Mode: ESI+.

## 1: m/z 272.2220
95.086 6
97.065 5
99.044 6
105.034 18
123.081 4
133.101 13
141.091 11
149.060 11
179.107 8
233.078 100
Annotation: Ion formula C15H30NO3+; adduct and structure open. This scan alone may not settle the call. Much of the strong signal is not assigned to this ion. Elutes at 3.2 min.

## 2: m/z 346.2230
59.050 100 "C3H7O+"
71.050 35 "C4H7O+"
85.065 27 "C5H9O+"
99.045 34 "C5H7O2+"
107.086 64 "C8H11+"
123.081 33 "C8H11O+"
125.096 74 "C8H13O+"
143.107 52 "C8H15O2+"
275.201 38
293.211 27
Annotation: C17H32NO6+; most likely C17H28O6 as [M+NH4]+. No structure assigned. Confidence 0.85. Elutes at 3.2 min.

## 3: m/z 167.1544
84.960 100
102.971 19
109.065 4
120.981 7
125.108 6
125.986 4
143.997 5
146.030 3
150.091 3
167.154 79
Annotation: Tentative composition C10H19N2+. The call may need more than this one scan. Much of the strong signal is not assigned to this ion. Elutes at 3.3 min.

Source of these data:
Source: Homo sapiens
Acquired on: Q Exactive
Study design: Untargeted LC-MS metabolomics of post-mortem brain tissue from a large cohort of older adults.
Run details: material: brain tissue
Study: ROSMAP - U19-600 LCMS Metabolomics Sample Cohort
